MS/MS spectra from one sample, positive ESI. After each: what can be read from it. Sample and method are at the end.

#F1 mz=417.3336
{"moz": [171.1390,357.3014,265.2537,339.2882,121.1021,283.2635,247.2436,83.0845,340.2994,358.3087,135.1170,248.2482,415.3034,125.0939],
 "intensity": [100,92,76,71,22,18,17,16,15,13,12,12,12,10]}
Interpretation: Precursor loses C6H6 to 339.2882. Small ions: 171.1390 C10H19O2+, 135.1170 C10H15+, 121.1021 C9H13+, 83.0845 C6H11+. Formula candidates: C22H45N2O5+ (score 0.30, explains 75%). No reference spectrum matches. RT = 10.0 min

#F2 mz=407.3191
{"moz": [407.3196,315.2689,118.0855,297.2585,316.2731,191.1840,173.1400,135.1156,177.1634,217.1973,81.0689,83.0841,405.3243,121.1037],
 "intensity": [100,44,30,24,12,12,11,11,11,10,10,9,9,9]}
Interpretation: Tentatively the lipid MG 22:4 (C25H42O4, [M+H]+). RT = 9.9 min

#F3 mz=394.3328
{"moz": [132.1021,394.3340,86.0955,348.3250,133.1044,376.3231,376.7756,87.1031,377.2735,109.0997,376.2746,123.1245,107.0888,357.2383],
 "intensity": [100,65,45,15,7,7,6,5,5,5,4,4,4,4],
 "ann": ["C6H14NO2+","C24H44NO3+ precursor","C5H12N+","C23H42NO+","","C24H42NO2+","","","","","","","",""]}
Interpretation: Tentatively the lipid FA 18:2 amide of leucine (C24H43NO3, [M+H]+). A better scan would help confirm this. Estimated probability 0.69. RT = 9.9 min

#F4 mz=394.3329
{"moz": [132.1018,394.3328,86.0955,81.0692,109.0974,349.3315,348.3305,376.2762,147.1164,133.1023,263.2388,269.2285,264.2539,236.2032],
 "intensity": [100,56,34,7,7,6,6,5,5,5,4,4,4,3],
 "ann": ["C6H14NO2+","C24H44NO3+ precursor","C5H12N+","C6H9+","","","","","C11H15+","","C18H31O+","","",""]}
Interpretation: Tentatively the lipid FA 18:2 amide of leucine (C24H43NO3, [M+H]+). Estimated probability 0.62. RT = 9.9 min

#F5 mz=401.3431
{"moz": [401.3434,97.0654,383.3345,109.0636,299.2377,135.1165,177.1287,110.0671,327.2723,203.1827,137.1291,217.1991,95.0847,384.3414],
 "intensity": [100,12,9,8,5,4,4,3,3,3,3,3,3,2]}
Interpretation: The ion is C27H45O2+. RT = 9.8 min

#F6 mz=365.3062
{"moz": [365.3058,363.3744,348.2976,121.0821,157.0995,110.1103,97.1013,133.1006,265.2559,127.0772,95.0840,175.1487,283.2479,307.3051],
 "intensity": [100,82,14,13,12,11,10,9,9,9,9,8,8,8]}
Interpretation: The ion is C23H41O3+. A better scan would help confirm this. RT = 9.9 min

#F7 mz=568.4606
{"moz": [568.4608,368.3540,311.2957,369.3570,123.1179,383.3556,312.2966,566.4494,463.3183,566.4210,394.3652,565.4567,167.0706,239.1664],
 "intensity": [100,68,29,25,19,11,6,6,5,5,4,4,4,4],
 "ann": ["C33H62NO6+ precursor","C23H46NO2+","C20H39O2+","","C9H15+","C24H47O3+","","","","","","","C9H11O3+","C14H23O3+"]}
Interpretation: Best ion formula, uncertain: C33H62NO6+. A better scan would help confirm this. Estimated probability 0.70. RT = 9.8 min.
Chance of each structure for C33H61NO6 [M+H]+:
CCCCCCCCCCCCCCCCCC(=O)OCCN1C(C)(C)CC(OC(=O)CCC(=O)O)CC1(C)C (in silico), p=14%
none of these, p=86%

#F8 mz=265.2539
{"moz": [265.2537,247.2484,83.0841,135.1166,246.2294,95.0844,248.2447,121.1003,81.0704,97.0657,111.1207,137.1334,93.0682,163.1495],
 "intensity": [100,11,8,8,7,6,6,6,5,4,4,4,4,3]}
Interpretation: The ion is C18H33O+. RT = 9.8 min

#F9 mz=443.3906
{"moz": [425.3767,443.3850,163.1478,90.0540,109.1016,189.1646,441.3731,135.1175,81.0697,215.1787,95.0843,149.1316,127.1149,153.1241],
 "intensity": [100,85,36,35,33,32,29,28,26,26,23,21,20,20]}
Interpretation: Small ions: 135.1175 C10H15+, 109.1016 C8H13+, 90.0540 C3H8NO2+, 81.0697 C6H9+. No confident formula. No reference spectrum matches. RT = 10.0 min

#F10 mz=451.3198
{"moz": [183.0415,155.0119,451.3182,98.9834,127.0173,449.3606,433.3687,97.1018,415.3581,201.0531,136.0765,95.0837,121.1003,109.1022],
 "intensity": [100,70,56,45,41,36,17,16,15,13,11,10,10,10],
 "ann": ["C5H12O5P+","C3H8O5P+","C23H48O6P+ precursor","H4O4P+","","","","C7H13+","","C5H14O6P+","","","C9H13+","C8H13+"]}
Interpretation: Ion C23H48O6P+, likely [M+H]+ of C23H47O6P; structure open. Estimated probability 0.77. RT = 10.0 min.
Chance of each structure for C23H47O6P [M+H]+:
CCCCCCCCC=CCCCCCCCCOCC(O)COP(=O)(O)OCC (in silico), p=15%
none of these, p=85%

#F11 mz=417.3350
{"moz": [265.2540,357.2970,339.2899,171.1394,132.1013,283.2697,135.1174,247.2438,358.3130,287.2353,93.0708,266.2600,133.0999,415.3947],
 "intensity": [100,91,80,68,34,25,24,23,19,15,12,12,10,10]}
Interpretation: Small ions: 171.1394 C10H19O2+, 135.1174 C10H15+, 93.0708 C7H9+. No confident formula. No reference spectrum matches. RT = 9.9 min

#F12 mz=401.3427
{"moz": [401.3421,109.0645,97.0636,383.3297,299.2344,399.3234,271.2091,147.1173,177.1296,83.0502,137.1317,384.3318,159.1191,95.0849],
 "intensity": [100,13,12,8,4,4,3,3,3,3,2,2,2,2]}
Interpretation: The ion is C27H45O2+. A better scan would help confirm this. RT = 9.8 min

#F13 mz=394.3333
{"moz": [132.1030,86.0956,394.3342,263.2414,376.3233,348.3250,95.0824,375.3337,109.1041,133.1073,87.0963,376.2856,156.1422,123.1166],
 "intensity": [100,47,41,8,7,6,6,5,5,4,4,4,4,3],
 "ann": ["C6H14NO2+","C5H12N+","C24H44NO3+ precursor","","C24H42NO2+","C23H42NO+","","","","","","","",""]}
Interpretation: Tentatively the lipid FA 18:2 amide of leucine (C24H43NO3, [M+H]+). A better scan would help confirm this. Estimated probability 0.61. RT = 9.9 min

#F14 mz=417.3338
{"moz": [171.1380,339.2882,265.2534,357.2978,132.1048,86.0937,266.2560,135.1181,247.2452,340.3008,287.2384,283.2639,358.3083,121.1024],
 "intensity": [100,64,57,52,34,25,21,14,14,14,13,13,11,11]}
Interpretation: Precursor loses C6H6 to 339.2882. Small ions: 135.1181 C10H15+, 121.1024 C9H13+. Formula candidates: C22H45N2O5+ (score 0.11, explains 54%). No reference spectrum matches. RT = 9.9 min

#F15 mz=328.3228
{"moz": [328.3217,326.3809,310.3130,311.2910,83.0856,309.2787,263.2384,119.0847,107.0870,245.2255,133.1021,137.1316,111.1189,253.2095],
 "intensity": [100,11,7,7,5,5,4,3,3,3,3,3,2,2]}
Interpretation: Best ion formula, uncertain: C20H42NO2+. RT = 10.0 min

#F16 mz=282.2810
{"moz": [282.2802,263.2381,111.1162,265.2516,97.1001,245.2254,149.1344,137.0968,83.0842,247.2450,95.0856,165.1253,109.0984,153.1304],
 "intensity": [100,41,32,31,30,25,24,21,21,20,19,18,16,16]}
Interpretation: The ion is C18H36NO+. RT = 9.8 min

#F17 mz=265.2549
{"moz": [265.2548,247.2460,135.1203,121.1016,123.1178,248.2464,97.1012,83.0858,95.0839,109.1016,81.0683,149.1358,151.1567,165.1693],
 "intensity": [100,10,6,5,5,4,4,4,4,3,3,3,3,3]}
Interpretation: The ion is C18H33O+. RT = 9.8 min

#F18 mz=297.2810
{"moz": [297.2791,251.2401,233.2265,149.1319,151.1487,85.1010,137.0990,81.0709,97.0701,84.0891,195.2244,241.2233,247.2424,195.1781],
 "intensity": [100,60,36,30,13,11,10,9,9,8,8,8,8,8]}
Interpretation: Best ion formula, uncertain: C19H37O2+. RT = 9.9 min

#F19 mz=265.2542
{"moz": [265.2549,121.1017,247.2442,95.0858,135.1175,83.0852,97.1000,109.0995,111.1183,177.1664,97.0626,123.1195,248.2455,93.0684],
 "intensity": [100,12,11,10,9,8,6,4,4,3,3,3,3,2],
 "ann": ["C18H33O+ precursor","C9H13+","C18H31+","C7H11+","C10H15+","C6H11+","","","C8H15+","","","","",""]}
Interpretation: The ion is C18H33O+. Estimated probability 1.00. RT = 9.8 min

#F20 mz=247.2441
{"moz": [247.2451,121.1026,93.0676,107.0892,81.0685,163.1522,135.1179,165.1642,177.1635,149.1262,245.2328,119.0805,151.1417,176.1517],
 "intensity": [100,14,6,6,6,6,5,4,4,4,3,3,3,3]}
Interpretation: Small ions: 165.1642 C12H21+, 135.1179 C10H15+, 121.1026 C9H13+. No confident formula. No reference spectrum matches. RT = 9.9 min

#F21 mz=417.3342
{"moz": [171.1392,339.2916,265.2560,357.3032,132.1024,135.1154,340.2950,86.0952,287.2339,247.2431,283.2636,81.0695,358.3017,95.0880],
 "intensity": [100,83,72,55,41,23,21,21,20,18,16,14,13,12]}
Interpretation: Small ions: 171.1392 C10H19O2+, 81.0695 C6H9+. No confident formula. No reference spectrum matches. RT = 9.9 min

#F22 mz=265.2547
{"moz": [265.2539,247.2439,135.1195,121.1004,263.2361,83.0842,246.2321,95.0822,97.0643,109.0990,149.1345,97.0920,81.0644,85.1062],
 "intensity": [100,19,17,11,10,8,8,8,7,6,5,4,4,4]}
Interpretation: The ion is C18H33O+. RT = 9.8 min

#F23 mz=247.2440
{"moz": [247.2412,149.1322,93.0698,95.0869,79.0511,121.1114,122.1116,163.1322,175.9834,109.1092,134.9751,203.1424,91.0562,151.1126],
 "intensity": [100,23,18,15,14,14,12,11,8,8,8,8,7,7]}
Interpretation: The ion is C18H31+. A better scan would help confirm this. RT = 9.8 min

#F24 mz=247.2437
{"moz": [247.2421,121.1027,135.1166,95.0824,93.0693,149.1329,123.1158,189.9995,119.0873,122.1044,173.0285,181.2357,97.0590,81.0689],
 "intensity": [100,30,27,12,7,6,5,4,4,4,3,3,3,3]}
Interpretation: The ion is C18H31+. A better scan would help confirm this. RT = 9.9 min

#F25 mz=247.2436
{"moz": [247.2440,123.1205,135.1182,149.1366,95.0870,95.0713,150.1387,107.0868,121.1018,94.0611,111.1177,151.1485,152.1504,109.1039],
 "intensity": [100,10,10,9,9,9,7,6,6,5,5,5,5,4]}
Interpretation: Best ion formula, uncertain: C18H31+. RT = 9.8 min

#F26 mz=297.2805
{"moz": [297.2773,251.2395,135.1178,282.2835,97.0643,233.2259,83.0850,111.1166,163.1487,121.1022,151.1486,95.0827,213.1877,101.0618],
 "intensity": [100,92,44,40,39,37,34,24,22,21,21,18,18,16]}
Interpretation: The ion is C19H37O2+. RT = 9.9 min

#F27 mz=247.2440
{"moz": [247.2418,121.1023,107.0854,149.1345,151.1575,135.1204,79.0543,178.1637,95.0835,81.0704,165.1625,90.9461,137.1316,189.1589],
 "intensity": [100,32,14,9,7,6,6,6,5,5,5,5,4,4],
 "ann": ["C18H31+ precursor","C9H13+","C8H11+","","","","C6H7+","","","C6H9+","","","C10H17+",""]}
Interpretation: Best ion formula, uncertain: C18H31+. Possibly formed in the source. Estimated probability 0.80. RT = 9.9 min

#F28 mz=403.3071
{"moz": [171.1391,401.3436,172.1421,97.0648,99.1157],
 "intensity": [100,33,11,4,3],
 "ann": ["C10H19O2+","","","C6H9O+",""]}
Interpretation: Tentatively Triethylene glycol bis(2-ethylhexanoate), CCCCC(CC)C(=O)OCCOCCOCCOC(=O)C(CC)CCCC (C22H42O6, [M+H]+). Estimated probability 0.65. RT = 10.0 min.
Chance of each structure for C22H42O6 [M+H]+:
Triethylene glycol bis(2-ethylhexanoate), CCCCC(CC)C(=O)OCCOCCOCCOC(=O)C(CC)CCCC, p=65%
none of these, p=35%

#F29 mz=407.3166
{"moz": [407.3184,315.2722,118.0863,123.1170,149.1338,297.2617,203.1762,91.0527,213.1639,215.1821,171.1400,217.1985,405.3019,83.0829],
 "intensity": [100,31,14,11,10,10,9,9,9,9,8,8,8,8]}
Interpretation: Best ion formula, uncertain: C25H43O4+. RT = 10.0 min

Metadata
Source: Mus musculus
MS platform: maXis
Antibiotics: none
Extract: ethanol-water (9:1)
Treatment: high-fat diet
Time: 6 months
Health: NASH, obesity, CD8KO
Strain: C57Bl/6
Method: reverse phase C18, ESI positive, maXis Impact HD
Material: feces
Genotype: Cd8a knockout
Title: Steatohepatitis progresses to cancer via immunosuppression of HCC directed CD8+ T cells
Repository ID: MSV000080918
